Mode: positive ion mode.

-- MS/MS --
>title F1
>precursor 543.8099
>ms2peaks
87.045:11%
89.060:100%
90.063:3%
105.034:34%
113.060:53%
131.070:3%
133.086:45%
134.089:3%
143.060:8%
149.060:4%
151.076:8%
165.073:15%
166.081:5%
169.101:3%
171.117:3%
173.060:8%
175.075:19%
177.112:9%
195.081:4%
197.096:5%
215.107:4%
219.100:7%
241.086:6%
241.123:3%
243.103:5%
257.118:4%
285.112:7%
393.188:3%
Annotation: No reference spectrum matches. No confident formula. Fragments with one fitting formula: 113.060 C6H9O2+, 89.060 C4H9O2+, 87.045 C4H7O2+. Commonly read as 89.060 (polyethylene glycol unit), though other structures fit. RT = 756 s

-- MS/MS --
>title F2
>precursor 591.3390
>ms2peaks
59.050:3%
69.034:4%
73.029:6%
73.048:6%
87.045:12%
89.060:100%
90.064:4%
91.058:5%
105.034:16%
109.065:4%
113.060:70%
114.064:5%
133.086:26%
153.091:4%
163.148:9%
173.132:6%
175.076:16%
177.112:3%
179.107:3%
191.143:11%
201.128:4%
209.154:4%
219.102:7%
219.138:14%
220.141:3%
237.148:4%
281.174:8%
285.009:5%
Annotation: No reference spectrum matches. No confident formula. Fragments with one fitting formula: 113.060 C6H9O2+, 89.060 C4H9O2+, 87.045 C4H7O2+, 73.029 C3H5O2+. Commonly read as 89.060 (polyethylene glycol unit), though other structures fit. RT = 756 s

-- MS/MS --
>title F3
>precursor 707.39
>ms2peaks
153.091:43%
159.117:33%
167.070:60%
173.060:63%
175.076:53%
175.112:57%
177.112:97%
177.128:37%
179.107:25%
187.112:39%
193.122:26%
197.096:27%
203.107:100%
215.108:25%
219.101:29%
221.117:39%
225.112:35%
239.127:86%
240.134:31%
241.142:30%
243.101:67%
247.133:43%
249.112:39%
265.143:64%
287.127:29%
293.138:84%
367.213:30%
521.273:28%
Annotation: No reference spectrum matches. No confident formula. Fragments with one fitting formula: 159.117 C12H15+. RT = 756 s

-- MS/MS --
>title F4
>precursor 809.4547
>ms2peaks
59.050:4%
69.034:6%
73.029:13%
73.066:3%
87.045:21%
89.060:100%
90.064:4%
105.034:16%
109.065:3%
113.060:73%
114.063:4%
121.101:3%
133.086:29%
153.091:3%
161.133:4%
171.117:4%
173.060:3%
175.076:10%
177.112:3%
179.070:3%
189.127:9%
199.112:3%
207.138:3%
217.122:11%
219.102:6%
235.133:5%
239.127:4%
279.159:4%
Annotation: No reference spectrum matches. No confident formula. Fragments with one fitting formula: 113.060 C6H9O2+, 89.060 C4H9O2+, 87.045 C4H7O2+, 73.029 C3H5O2+, 69.034 C4H5O+. Commonly read as 89.060 (polyethylene glycol unit), though other structures fit. RT = 756 s

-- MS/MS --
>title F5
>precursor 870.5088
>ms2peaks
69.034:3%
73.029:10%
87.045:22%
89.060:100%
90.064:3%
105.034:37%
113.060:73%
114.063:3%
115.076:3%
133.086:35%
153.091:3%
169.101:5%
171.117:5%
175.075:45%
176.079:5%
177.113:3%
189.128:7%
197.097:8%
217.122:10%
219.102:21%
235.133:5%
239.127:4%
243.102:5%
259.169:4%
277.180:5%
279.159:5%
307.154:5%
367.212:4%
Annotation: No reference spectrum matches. No confident formula. Fragments with one fitting formula: 171.117 C13H15+, 169.101 C13H13+, 113.060 C6H9O2+, 89.060 C4H9O2+, 87.045 C4H7O2+, 73.029 C3H5O2+. Commonly read as 89.060 (polyethylene glycol unit), though other structures fit. RT = 757 s

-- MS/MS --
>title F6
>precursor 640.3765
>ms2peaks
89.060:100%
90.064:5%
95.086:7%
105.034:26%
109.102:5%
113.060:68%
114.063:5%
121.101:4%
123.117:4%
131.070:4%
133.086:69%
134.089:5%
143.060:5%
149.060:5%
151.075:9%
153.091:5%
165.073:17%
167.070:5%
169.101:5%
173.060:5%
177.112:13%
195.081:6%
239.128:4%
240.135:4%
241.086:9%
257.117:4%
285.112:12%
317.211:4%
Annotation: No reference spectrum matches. No confident formula. Fragments with one fitting formula: 113.060 C6H9O2+, 109.102 C8H13+, 95.086 C7H11+, 89.060 C4H9O2+. Commonly read as 89.060 (polyethylene glycol unit), though other structures fit. RT = 758 s

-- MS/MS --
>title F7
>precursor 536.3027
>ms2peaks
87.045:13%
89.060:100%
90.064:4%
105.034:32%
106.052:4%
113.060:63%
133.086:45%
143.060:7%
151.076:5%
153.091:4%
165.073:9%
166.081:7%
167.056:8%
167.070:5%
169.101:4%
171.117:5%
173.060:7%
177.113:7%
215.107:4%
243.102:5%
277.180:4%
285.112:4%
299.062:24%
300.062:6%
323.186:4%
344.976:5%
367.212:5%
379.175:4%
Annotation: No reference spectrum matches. No confident formula. Fragments with one fitting formula: 113.060 C6H9O2+, 89.060 C4H9O2+, 87.045 C4H7O2+. Commonly read as 89.060 (polyethylene glycol unit), though other structures fit. RT = 758 s

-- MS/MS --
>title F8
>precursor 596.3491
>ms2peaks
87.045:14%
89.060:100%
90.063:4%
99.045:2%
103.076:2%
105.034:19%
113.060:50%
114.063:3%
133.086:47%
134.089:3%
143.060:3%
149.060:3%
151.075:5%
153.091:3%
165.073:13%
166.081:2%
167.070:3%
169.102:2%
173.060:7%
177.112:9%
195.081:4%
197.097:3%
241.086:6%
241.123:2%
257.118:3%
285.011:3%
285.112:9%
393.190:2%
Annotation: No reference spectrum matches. No confident formula. Fragments with one fitting formula: 113.060 C6H9O2+, 89.060 C4H9O2+, 87.045 C4H7O2+. Commonly read as 89.060 (polyethylene glycol unit), though other structures fit. RT = 759 s

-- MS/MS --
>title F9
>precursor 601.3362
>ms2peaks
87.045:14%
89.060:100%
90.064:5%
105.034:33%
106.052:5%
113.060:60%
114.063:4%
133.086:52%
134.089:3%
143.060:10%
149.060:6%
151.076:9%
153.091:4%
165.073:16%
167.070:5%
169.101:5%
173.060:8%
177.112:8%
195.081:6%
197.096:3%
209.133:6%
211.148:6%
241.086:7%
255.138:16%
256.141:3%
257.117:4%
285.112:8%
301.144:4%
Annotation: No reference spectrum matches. No confident formula. Fragments with one fitting formula: 113.060 C6H9O2+, 89.060 C4H9O2+, 87.045 C4H7O2+. Commonly read as 89.060 (polyethylene glycol unit), though other structures fit. RT = 759 s

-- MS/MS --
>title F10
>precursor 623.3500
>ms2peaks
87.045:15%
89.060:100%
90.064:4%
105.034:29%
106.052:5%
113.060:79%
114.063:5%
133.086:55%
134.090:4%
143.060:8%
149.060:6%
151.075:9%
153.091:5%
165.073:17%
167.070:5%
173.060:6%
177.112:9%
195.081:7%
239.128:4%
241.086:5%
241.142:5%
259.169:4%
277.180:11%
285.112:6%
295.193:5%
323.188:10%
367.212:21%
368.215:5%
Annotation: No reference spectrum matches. No confident formula. Fragments with one fitting formula: 113.060 C6H9O2+, 89.060 C4H9O2+, 87.045 C4H7O2+. Commonly read as 89.060 (polyethylene glycol unit), though other structures fit. RT = 760 s

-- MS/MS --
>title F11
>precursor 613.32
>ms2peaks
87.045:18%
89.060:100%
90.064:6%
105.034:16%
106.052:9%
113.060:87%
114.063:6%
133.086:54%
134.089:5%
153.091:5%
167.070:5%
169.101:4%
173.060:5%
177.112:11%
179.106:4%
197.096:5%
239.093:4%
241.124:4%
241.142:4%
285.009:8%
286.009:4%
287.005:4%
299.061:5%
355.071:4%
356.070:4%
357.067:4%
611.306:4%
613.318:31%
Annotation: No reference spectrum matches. No confident formula. Fragments with one fitting formula: 113.060 C6H9O2+, 89.060 C4H9O2+, 87.045 C4H7O2+. Commonly read as 89.060 (polyethylene glycol unit), though other structures fit. RT = 760 s

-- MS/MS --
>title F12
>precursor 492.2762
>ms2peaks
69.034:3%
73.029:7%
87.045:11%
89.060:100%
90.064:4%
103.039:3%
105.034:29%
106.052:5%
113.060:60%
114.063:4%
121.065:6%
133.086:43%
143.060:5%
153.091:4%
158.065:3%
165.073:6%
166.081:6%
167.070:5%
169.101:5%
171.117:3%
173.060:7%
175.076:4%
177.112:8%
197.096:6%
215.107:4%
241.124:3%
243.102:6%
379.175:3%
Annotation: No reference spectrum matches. No confident formula. Fragments with one fitting formula: 113.060 C6H9O2+, 89.060 C4H9O2+, 87.045 C4H7O2+, 73.029 C3H5O2+. Commonly read as 89.060 (polyethylene glycol unit), though other structures fit. RT = 762 s

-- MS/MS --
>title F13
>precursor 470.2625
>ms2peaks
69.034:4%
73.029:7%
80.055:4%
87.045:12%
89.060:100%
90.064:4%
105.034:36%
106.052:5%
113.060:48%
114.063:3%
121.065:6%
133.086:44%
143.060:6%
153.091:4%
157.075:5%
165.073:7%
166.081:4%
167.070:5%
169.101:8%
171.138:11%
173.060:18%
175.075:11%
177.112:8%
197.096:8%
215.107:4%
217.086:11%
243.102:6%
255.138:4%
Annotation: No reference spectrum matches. No confident formula. Fragments with one fitting formula: 121.065 C8H9O+, 113.060 C6H9O2+, 89.060 C4H9O2+, 87.045 C4H7O2+, 73.029 C3H5O2+. Commonly read as 89.060 (polyethylene glycol unit), though other structures fit. RT = 762 s

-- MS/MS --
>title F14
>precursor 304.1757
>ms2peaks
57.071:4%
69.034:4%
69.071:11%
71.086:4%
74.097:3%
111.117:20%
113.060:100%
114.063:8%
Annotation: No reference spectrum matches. No confident formula. Fragments with one fitting formula: 113.060 C6H9O2+, 111.117 C8H15+, 69.071 C5H9+. RT = 763 s

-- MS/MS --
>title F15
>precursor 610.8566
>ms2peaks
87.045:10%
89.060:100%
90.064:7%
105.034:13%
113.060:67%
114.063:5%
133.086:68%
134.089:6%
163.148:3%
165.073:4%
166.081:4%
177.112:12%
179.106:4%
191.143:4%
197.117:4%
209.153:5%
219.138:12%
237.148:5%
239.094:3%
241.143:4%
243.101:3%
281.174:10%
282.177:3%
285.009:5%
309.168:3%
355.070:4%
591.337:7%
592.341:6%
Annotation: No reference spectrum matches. No confident formula. Fragments with one fitting formula: 113.060 C6H9O2+, 89.060 C4H9O2+, 87.045 C4H7O2+. Commonly read as 89.060 (polyethylene glycol unit), though other structures fit. RT = 766 s

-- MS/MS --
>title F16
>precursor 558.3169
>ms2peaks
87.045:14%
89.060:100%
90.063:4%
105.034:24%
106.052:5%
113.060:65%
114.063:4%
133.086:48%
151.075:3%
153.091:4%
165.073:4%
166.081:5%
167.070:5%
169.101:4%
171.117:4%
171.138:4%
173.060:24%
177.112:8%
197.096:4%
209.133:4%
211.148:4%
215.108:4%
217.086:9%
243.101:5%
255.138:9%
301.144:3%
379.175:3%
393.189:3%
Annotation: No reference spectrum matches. No confident formula. Fragments with one fitting formula: 113.060 C6H9O2+, 89.060 C4H9O2+, 87.045 C4H7O2+. Commonly read as 89.060 (polyethylene glycol unit), though other structures fit. RT = 766 s

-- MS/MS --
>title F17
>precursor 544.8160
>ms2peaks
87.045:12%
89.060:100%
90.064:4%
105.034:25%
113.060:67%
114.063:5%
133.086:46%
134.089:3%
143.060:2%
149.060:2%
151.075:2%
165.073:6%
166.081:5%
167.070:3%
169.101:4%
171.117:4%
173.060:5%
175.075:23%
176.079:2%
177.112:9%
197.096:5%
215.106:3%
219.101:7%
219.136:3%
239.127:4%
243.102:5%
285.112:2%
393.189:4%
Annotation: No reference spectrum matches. No confident formula. Fragments with one fitting formula: 113.060 C6H9O2+, 89.060 C4H9O2+, 87.045 C4H7O2+. Commonly read as 89.060 (polyethylene glycol unit), though other structures fit. RT = 767 s

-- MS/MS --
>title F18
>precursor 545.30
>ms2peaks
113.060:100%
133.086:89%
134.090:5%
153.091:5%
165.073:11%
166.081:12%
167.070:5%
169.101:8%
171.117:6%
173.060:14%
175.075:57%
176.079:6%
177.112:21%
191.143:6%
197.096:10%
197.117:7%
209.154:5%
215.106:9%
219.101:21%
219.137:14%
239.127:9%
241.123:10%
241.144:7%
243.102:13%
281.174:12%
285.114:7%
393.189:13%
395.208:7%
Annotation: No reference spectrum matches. No confident formula. Fragments with one fitting formula: 171.117 C13H15+, 169.101 C13H13+, 113.060 C6H9O2+. RT = 767 s

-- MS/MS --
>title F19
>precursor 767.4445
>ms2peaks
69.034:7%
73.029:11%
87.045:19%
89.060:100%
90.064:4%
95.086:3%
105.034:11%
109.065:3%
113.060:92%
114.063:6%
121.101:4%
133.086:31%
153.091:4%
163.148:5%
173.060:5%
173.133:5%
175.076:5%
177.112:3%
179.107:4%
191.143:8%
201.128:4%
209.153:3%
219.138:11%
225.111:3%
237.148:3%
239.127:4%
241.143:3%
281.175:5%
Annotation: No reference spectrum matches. No confident formula. Fragments with one fitting formula: 113.060 C6H9O2+, 89.060 C4H9O2+, 87.045 C4H7O2+, 73.029 C3H5O2+, 69.034 C4H5O+. Commonly read as 89.060 (polyethylene glycol unit), though other structures fit. RT = 767 s

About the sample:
Organism or sample type: Theonella swinhoei
Acquired on: Q Exactive
Preparation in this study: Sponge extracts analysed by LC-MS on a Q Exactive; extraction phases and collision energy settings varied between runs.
Data set: Theonella swinhoei (white chemotype)
